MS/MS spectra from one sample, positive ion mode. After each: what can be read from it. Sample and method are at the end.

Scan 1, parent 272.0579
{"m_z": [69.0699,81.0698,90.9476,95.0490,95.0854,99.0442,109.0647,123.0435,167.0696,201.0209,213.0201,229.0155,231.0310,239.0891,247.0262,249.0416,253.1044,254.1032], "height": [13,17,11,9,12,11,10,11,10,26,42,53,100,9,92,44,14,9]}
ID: Probably not a sample metabolite as such: iron adduct ion, FeC10H18NO4+. RT 0.7 min.

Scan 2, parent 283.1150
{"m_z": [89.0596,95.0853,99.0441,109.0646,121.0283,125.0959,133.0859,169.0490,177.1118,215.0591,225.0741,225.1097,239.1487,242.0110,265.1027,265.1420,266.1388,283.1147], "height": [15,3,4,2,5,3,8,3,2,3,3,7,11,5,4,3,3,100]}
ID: Best ion formula, uncertain: C12H20NaO6+. RT 0.7 min.
Peak formulas, by exact mass: 283.1147 C12H20NaO6+ precursor; 225.1097 C10H18NaO4+; 225.0741 C9H14NaO5+; 177.1118 C8H17O4+; 169.0490 C8H9O4+; 133.0859 C6H13O3+; 121.0283 C7H5O2+; 109.0646 C7H9O+; 99.0441 C5H7O2+; 95.0853 C7H11+; 89.0596 C4H9O2+

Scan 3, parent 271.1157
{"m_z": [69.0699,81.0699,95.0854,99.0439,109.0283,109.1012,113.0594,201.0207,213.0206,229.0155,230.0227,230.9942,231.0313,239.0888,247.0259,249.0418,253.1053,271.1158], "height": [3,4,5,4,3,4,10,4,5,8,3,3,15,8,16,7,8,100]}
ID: Best ion formula, uncertain: C11H20NaO6+. RT 0.7 min.
Peak formulas, by exact mass: 271.1158 C11H20NaO6+ precursor; 253.1053 C11H18NaO5+; 239.0888 C10H16NaO5+; 113.0594 C6H9O2+; 109.1012 C8H13+; 109.0283 C6H5O2+; 99.0439 C5H7O2+; 95.0854 C7H11+; 81.0699 C6H9+; 69.0699 C5H9+

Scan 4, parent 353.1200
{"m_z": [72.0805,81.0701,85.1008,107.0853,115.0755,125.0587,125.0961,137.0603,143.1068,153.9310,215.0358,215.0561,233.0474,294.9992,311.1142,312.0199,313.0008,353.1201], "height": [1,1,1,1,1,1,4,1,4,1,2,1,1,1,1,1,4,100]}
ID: Best ion formula, uncertain: C15H22NaO8+. A better scan would help confirm this. RT 0.7 min.
Peak formulas, by exact mass: 353.1201 C15H22NaO8+ precursor; 143.1068 C8H15O2+; 137.0603 C8H9O2+; 125.0587 C7H9O2+; 115.0755 C6H11O2+; 107.0853 C8H11+; 85.1008 C6H13+; 81.0701 C6H9+

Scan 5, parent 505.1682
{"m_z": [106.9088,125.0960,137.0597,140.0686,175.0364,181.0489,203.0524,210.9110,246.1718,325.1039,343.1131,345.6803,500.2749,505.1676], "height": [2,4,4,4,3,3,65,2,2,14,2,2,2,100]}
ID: Tentatively Hovetrichoside A, COc1cc(C(CO)C(OC2OC(CO)C(O)C(O)C2O)c2ccc(O)c(OC)c2)ccc1O or a related isomer (C23H30O11, [M+Na]+). RT 0.8 min.
Peak formulas, by exact mass: 505.1676 C23H30NaO11+ precursor; 325.1039 C17H18NaO5+; 203.0524 C6H12NaO6+; 175.0364 C8H8NaO3+; 137.0597 C8H9O2+
Possible structures for C23H30O11 [M+Na]+ (probability): Hovetrichoside A, COc1cc(C(CO)C(OC2OC(CO)C(O)C(O)C2O)c2ccc(O)c(OC)c2)ccc1O (0.59); not listed (0.41)

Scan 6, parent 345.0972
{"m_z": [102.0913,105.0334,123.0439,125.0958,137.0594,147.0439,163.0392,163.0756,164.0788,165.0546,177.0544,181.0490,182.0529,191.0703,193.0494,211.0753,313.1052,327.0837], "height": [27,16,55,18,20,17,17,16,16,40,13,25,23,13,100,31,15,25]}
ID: Ion C18H17O7+, likely [M+H]+ of C18H16O7; structure open. RT 0.9 min.
Peak formulas, by exact mass: 211.0753 C14H11O2+; 193.0494 C10H9O4+; 191.0703 C11H11O3+; 181.0490 C9H9O4+; 177.0544 C10H9O3+; 165.0546 C9H9O3+; 163.0756 C10H11O2+; 163.0392 C9H7O3+; 147.0439 C9H7O2+; 137.0594 C8H9O2+; 123.0439 C7H7O2+; 105.0334 C7H5O+

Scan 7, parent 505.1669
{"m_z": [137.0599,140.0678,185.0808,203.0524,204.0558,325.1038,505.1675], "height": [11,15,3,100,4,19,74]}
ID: Tentatively Hovetrichoside A, COc1cc(C(CO)C(OC2OC(CO)C(O)C(O)C2O)c2ccc(O)c(OC)c2)ccc1O or a related isomer (C23H30O11, [M+Na]+). RT 1.2 min.
Peak formulas, by exact mass: 505.1675 C23H30NaO11+ precursor; 325.1038 C17H18NaO5+; 203.0524 C6H12NaO6+; 137.0599 C8H9O2+
Possible structures for C23H30O11 [M+Na]+ (probability): Hovetrichoside A, COc1cc(C(CO)C(OC2OC(CO)C(O)C(O)C2O)c2ccc(O)c(OC)c2)ccc1O (0.60); not listed (0.40)

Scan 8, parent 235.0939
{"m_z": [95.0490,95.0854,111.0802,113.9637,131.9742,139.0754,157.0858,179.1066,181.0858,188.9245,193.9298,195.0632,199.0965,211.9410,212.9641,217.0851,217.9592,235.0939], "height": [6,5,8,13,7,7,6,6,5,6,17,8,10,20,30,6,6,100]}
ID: Best ion formula, uncertain: C11H16NaO4+. RT 1.2 min.

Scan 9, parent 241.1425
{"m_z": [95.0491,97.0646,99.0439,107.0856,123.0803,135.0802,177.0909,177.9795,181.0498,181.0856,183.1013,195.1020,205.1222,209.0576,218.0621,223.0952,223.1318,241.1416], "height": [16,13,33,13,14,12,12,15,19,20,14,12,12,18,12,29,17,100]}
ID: Neutral losses: H2O to 223.1318, 2 H2O to 205.1222. By mass alone: 135.0802 C9H11O+, 107.0856 C8H11+, 99.0439 C5H7O2+, 97.0646 C6H9O+, 95.0491 C6H7O+. RT 1.2 min.

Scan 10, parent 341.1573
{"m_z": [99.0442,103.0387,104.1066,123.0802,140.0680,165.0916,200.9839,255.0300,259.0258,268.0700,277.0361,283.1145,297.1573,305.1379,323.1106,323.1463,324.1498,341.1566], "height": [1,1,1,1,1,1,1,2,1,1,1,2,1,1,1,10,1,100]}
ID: Best ion formula, uncertain: C15H26NaO7+. RT 1.3 min.
Peak formulas, by exact mass: 341.1566 C15H26NaO7+ precursor; 323.1463 C15H24NaO6+; 283.1145 C12H20NaO6+; 165.0916 C10H13O2+; 103.0387 C4H7O3+; 99.0442 C5H7O2+

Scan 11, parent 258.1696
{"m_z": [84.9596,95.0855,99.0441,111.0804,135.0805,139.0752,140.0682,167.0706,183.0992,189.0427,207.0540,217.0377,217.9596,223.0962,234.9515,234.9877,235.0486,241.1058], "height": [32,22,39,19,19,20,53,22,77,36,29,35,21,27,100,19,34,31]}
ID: Best ion formula, uncertain: C13H24NO4+. Much of the strong signal is not assigned to this ion. RT 1.5 min.

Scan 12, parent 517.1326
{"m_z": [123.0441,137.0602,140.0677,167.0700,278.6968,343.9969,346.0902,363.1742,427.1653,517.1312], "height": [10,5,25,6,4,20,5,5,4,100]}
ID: Best ion formula, uncertain: C23H26NaO12+. RT 1.5 min.

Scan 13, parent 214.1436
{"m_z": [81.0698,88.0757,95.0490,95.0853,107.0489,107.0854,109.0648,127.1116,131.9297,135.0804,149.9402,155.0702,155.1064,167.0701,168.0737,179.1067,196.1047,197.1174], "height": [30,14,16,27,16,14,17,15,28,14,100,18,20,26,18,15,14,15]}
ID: Ion C11H20NO3+, likely [M+NH4]+ of C11H16O3; structure open. RT 1.6 min.
Peak formulas, by exact mass: 197.1174 C11H17O3+; 179.1067 C11H15O2+; 155.1064 C9H15O2+; 155.0702 C8H11O3+; 135.0804 C9H11O+; 127.1116 C8H15O+; 109.0648 C7H9O+; 107.0854 C8H11+; 107.0489 C7H7O+; 95.0853 C7H11+; 95.0490 C6H7O+; 81.0698 C6H9+

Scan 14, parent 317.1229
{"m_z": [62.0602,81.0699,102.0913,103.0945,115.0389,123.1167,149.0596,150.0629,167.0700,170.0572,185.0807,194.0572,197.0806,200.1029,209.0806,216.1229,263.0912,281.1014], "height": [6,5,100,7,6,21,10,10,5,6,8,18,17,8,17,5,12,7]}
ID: Ion C14H21O8+, likely [M+H]+ of C14H20O8; structure open. RT 1.7 min.

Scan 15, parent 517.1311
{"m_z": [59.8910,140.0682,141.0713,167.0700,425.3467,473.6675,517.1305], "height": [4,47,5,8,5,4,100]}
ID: Best ion formula, uncertain: C20H30KO13+. Another ion of the same compound would help confirm this. RT 1.9 min.

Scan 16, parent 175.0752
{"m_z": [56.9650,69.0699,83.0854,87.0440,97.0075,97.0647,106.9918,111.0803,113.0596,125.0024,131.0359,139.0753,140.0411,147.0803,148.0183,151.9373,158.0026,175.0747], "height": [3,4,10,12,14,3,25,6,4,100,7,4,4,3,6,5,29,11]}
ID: Best ion formula, uncertain: C11H11O2+. Possibly formed in the source. Much of the strong signal is not assigned to this ion. RT 1.9 min.

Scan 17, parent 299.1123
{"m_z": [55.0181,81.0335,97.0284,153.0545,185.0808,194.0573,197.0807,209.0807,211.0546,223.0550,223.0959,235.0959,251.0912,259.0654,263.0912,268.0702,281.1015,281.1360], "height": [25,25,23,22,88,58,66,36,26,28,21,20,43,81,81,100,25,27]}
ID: Composition C14H19O7+; not identified further. A better scan would help confirm this. RT 2.1 min.
Peak formulas, by exact mass: 281.1015 C14H17O6+; 263.0912 C14H15O5+; 251.0912 C13H15O5+; 235.0959 C13H15O4+; 223.0959 C12H15O4+; 209.0807 C11H13O4+; 197.0807 C10H13O4+; 194.0573 C10H10O4+•; 185.0808 C9H13O4+; 153.0545 C8H9O3+; 97.0284 C5H5O2+; 81.0335 C5H5O+; 55.0181 C3H3O+

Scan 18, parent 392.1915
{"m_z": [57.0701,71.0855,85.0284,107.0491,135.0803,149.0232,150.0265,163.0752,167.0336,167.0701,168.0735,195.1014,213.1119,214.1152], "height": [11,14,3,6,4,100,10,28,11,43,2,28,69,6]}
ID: Tentatively Dihydrosyringin, COc1cc(CCCO)cc(OC)c1OC1OC(CO)C(O)C(O)C1O or a related isomer (C17H26O9, [M+NH4]+). RT 2.2 min.
Peak formulas, by exact mass: 213.1119 C11H17O4+; 195.1014 C11H15O3+; 167.0701 C9H11O3+; 167.0336 C8H7O4+; 163.0752 C10H11O2+; 149.0232 C8H5O3+; 135.0803 C9H11O+; 107.0491 C7H7O+; 71.0855 C5H11+; 57.0701 C4H9+
Possible structures for C17H26O9 [M+NH4]+ (probability): Dihydrosyringin, COc1cc(CCCO)cc(OC)c1OC1OC(CO)C(O)C(O)C1O (0.34); not listed (0.66)

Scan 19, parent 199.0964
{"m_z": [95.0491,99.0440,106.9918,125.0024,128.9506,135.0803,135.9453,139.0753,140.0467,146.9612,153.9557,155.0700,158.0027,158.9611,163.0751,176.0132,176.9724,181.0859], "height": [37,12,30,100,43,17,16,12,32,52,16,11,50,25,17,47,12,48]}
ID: Ion C10H15O4+, likely [M+H]+ of C10H14O4; structure open. Much of the strong signal is not assigned to this ion. RT 2.3 min.

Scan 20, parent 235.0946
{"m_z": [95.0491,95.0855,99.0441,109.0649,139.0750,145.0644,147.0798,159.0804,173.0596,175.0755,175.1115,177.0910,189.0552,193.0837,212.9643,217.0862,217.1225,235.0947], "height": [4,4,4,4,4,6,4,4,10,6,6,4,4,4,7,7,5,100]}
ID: Composition C11H16NaO4+; not identified further. Another ion of the same compound would help confirm this. RT 2.5 min.
Peak formulas, by exact mass: 235.0947 C11H16NaO4+ precursor; 193.0837 C9H14NaO3+; 177.0910 C11H13O2+; 175.0755 C11H11O2+; 159.0804 C11H11O+; 147.0798 C10H11O+; 145.0644 C10H9O+; 139.0750 C8H11O2+; 109.0649 C7H9O+; 99.0441 C5H7O2+; 95.0855 C7H11+; 95.0491 C6H7O+

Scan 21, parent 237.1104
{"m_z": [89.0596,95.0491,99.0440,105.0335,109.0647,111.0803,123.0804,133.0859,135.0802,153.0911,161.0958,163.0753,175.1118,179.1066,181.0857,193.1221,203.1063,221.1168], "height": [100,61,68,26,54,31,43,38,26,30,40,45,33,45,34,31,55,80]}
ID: Best ion formula, uncertain: C13H17O4+. RT 2.6 min.
Peak formulas, by exact mass: 193.1221 C12H17O2+; 181.0857 C10H13O3+; 179.1066 C11H15O2+; 175.1118 C12H15O+; 163.0753 C10H11O2+; 161.0958 C11H13O+; 153.0911 C9H13O2+; 135.0802 C9H11O+; 133.0859 C6H13O3+; 111.0803 C7H11O+; 109.0647 C7H9O+; 105.0335 C7H5O+; 99.0440 C5H7O2+; 95.0491 C6H7O+; 89.0596 C4H9O2+

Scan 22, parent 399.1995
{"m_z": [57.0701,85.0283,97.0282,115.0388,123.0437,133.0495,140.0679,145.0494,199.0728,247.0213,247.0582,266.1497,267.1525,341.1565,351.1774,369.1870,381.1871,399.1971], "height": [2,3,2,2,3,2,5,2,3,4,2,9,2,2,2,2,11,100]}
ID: Ion C18H32NaO8+, likely [M+Na]+ of C18H32O8; structure open. RT 2.6 min.
Peak formulas, by exact mass: 399.1971 C18H32NaO8+ precursor; 381.1871 C18H30NaO7+; 369.1870 C17H30NaO7+; 351.1774 C17H28NaO6+; 341.1565 C15H26NaO7+; 145.0494 C6H9O4+; 133.0495 C5H9O4+; 123.0437 C7H7O2+; 115.0388 C5H7O3+; 97.0282 C5H5O2+; 85.0283 C4H5O2+; 57.0701 C4H9+

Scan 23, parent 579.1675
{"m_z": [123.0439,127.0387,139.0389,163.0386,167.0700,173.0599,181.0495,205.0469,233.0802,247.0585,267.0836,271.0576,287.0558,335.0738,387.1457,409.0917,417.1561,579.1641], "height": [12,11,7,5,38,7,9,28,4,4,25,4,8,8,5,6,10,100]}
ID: By mass alone: 139.0389 C7H7O3+, 127.0387 C6H7O3+, 123.0439 C7H7O2+. RT 2.6 min.

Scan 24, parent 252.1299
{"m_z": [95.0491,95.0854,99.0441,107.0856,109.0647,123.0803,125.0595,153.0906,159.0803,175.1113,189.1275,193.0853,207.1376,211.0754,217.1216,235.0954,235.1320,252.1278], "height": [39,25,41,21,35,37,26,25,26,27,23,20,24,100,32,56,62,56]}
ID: By mass alone: 125.0595 C7H9O2+, 109.0647 C7H9O+, 99.0441 C5H7O2+, 95.0854 C7H11+, 95.0491 C6H7O+. RT 2.6 min.

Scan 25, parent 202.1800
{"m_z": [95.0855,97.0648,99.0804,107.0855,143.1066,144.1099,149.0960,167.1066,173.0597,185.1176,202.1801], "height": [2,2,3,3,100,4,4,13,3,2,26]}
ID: [M]+ of C11H24NO2, probably Hexanoylcholine, CCCCCC(=O)OCC[N+](C)(C)C. RT 2.9 min.
Peak formulas, by exact mass: 202.1801 C11H24NO2+ precursor; 143.1066 C8H15O2+ (*CCOC(=O)CCCCC)
Possible structures for C11H24NO2 [M]+ (probability): Hexanoylcholine, CCCCCC(=O)OCC[N+](C)(C)C (0.71); not listed (0.29)

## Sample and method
Source given for the study: built environment
MS platform: Q Exactive
Run details: extract: 50% ethanol; method: C18 positive ESI Q Exactive Plus
Project: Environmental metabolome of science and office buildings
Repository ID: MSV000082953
